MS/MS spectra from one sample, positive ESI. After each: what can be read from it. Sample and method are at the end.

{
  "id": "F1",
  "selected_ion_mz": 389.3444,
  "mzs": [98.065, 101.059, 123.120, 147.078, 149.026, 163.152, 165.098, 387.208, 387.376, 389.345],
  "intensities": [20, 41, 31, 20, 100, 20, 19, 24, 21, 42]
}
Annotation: No confident match or formula. Retention 9.6 min.

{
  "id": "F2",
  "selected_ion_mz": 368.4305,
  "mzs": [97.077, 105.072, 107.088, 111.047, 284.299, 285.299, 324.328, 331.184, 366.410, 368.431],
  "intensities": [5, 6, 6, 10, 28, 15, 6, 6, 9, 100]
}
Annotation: Low-mass fragments fit 97.077 C5H9N2+. Retention 9.6 min.

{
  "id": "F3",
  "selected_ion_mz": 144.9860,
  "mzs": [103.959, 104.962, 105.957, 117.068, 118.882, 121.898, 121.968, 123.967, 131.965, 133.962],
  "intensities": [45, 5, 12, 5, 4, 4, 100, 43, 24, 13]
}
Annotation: Reads as inorganic or metal-containing ion. Retention 9.6 min.

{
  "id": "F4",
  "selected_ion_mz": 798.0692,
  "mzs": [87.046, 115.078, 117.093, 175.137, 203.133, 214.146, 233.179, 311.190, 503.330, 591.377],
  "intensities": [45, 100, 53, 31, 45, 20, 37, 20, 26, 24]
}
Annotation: Low-mass fragments fit 117.093 C6H13O2+, 87.046 C4H7O2+. Retention 9.7 min.

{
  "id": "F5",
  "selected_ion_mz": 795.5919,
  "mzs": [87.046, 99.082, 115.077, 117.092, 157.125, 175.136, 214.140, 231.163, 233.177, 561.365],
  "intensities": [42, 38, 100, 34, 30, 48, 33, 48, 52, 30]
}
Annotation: Low-mass fragments fit 99.082 C6H11O+. Retention 9.7 min.

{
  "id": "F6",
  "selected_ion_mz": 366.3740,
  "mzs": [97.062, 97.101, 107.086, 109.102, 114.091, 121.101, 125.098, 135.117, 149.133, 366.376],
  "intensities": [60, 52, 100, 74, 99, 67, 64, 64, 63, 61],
  "ion": ["", "C7H13+", "C8H11+", "C8H13+", "C6H12NO+", "C9H13+", "C8H13O+", "C10H15+", "C11H17+", "C24H48NO+ (precursor)"]
}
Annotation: Best ion formula, uncertain: C24H48NO+. Retention 9.8 min.

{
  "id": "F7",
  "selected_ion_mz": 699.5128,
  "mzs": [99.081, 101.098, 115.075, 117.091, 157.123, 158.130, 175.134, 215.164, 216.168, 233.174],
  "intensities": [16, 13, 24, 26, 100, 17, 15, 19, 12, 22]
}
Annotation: Low-mass fragments fit 101.098 C6H13O+. Retention 9.8 min.

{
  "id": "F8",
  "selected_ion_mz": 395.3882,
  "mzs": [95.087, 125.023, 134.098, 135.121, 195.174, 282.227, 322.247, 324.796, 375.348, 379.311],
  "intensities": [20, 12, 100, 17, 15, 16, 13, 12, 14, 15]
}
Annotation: Low-mass fragments fit 95.087 C7H11+. Retention 9.9 min.

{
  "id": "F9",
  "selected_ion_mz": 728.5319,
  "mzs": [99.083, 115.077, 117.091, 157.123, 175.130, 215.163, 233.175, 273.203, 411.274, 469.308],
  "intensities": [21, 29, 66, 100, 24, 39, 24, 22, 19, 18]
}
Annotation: Low-mass fragments fit 115.077 C6H11O2+. Retention 10.0 min.

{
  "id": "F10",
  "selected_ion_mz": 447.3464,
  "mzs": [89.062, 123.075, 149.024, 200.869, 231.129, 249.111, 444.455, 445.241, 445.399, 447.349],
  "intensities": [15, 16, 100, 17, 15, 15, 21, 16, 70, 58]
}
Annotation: Best ion formula, uncertain: C28H47O4+. Some main peaks are unassigned, so the spectrum may be mixed. Retention 10.0 min.

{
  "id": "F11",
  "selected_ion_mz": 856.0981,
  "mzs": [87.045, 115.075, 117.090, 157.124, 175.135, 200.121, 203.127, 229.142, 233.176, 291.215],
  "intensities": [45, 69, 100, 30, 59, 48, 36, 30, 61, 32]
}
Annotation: Low-mass fragments fit 157.124 C9H17O2+, 87.045 C4H7O2+. Retention 10.0 min.

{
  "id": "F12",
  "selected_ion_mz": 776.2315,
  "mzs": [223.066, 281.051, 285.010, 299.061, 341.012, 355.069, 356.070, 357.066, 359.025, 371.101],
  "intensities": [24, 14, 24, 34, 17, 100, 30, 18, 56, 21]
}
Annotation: Unassigned. Retention 10.1 min.

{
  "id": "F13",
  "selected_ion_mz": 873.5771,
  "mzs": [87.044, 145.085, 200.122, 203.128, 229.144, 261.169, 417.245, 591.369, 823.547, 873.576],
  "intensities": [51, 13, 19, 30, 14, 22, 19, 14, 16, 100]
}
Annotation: Low-mass fragments fit 87.044 C4H7O2+. Retention 10.4 min.

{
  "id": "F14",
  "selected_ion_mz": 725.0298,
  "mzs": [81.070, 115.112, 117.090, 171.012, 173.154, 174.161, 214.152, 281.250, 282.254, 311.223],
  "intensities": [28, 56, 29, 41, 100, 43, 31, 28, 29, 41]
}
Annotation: Low-mass fragments fit 174.161 C8H20N3O+, 81.070 C6H9+. Retention 10.4 min.

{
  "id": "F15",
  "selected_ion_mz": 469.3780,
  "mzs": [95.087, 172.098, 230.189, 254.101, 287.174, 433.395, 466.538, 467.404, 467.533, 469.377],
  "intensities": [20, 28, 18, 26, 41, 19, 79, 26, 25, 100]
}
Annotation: Low-mass fragments fit 95.087 C7H11+. Retention 10.5 min.

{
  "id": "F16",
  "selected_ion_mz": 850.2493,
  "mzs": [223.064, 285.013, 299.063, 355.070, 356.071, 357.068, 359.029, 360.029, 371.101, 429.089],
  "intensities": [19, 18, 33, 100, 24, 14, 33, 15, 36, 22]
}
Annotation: Reads as siloxane background ion. Retention 10.5 min.

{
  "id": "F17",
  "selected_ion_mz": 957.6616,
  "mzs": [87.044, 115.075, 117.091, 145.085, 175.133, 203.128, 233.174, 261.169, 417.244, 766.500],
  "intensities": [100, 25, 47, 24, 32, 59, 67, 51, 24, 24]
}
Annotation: Low-mass fragments fit 87.044 C4H7O2+. Retention 10.9 min.

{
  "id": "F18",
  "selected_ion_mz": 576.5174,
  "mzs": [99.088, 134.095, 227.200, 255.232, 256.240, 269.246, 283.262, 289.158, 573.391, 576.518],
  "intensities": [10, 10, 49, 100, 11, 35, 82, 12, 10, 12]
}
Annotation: Ranked ion formulas (unconfirmed): C33H70NO6+, score 0.22. Retention 11.0 min.

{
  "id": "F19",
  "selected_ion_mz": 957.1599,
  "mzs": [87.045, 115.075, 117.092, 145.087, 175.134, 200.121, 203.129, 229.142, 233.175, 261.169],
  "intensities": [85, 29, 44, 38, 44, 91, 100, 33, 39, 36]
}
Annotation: Low-mass fragments fit 87.045 C4H7O2+. Retention 11.0 min.

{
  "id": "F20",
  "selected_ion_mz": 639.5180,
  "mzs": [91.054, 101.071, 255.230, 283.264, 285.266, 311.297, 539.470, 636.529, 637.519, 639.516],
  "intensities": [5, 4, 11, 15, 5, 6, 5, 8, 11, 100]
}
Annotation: Low-mass fragments fit 101.071 C4H9N2O+. Retention 11.2 min.

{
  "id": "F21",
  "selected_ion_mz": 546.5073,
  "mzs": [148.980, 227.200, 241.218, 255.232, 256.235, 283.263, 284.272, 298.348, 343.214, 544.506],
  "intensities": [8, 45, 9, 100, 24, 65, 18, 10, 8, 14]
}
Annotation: Ranked ion formulas (unconfirmed): C32H68NO5+, score 0.15. Retention 11.4 min.

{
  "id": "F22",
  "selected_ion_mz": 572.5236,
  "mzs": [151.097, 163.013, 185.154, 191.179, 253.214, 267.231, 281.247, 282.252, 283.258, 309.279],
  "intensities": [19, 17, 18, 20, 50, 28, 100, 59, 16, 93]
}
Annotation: Unknown. Retention 11.5 min.

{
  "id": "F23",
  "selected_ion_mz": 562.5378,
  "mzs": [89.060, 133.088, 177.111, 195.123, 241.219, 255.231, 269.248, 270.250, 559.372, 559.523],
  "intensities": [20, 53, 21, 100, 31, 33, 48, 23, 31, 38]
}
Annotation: Low-mass fragments fit 89.060 C4H9O2+. Commonly read as 89.060 (polyethylene glycol unit), though other structures fit. Retention 11.6 min.

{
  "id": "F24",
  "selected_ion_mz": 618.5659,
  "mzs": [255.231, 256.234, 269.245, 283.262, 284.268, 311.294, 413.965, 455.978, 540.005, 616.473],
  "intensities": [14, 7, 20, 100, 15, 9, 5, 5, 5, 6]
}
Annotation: Ranked ion formulas (unconfirmed): C36H76NO6+, score 0.60. Top candidate: [M+NH4]+ of C36H72O6. If C36H76NO6+: assigned ions: 311.294 C20H39O2+, 283.262 C18H35O2+, 269.245 C17H33O2+, 255.231 C16H31O2+. Retention 12.0 min.

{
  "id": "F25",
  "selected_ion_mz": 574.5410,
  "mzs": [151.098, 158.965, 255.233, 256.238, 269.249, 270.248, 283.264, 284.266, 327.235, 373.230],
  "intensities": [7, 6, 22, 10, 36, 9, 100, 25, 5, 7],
  "ion": ["C6H15O4+", "", "C16H31O2+", "", "C17H33O2+", "", "C18H35O2+", "", "", ""]
}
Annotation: C34H72NO5+; most likely C34H68O5 as [M+NH4]+. No structure assigned. This scan alone may not settle the call. Retention 12.1 min.
Ranked candidates for C34H68O5 [M+NH4]+: 2-[2-(2-tetradecoxyethoxy)ethoxy]ethyl tetradecanoate, CCCCCCCCCCCCCCOCCOCCOCCOC(=O)CCCCCCCCCCCCC 0.16; 2-[2-(2-dodecoxyethoxy)ethoxy]ethyl hexadecanoate, CCCCCCCCCCCCCCCC(=O)OCCOCCOCCOCCCCCCCCCCCC 0.09; CCCCCCCCCCCCCCCCCCCCCCCCCCCC(=O)OCCOCCOCCO (in silico) 0.07; other 0.68

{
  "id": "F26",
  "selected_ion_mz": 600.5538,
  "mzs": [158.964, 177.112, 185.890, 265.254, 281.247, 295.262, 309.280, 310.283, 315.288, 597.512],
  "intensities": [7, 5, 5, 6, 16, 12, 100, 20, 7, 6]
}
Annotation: Ranked ion formulas (unconfirmed): C36H74NO5+, score 0.36. Retention 12.2 min.

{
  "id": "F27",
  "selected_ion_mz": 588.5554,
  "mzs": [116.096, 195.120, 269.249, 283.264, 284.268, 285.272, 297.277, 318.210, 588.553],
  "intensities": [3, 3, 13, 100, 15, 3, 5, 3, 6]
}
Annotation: Ranked ion formulas (unconfirmed): C35H74NO5+, score 0.48. Retention 12.7 min.

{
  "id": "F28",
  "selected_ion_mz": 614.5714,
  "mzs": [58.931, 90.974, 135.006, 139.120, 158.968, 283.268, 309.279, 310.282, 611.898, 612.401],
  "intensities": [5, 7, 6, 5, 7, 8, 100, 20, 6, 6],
  "ion": ["", "", "", "", "", "", "C20H37O2+", "", "", ""]
}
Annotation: Best ion formula, uncertain: C37H76NO5+. Retention 12.7 min.

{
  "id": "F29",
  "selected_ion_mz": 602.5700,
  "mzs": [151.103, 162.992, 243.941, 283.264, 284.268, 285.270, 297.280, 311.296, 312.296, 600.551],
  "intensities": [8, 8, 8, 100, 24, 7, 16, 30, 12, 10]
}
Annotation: Ranked ion formulas (unconfirmed): C36H76NO5+, score 0.26. Retention 13.4 min.

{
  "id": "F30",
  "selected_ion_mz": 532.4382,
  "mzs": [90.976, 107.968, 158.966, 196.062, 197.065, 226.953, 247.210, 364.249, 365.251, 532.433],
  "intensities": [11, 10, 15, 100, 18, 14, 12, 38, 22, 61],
  "ion": ["", "", "", "C9H10NO4+", "", "", "", "C21H34NO4+", "", "C33H58NO4+ (precursor)"]
}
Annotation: Best ion formula, uncertain: C33H58NO4+. Retention 13.4 min.

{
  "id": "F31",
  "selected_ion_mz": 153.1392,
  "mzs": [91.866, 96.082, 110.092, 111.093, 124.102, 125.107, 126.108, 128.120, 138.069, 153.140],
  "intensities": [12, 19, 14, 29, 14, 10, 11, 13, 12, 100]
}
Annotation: Ion formula C9H17N2+; adduct and structure open. Retention 13.9 min.

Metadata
Instrument: maXis
Method: RPLC positive mode, maXis impact HD
Run type: blank
Data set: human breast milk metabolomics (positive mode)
Keywords: breast milk, prenatal, drugs
MassIVE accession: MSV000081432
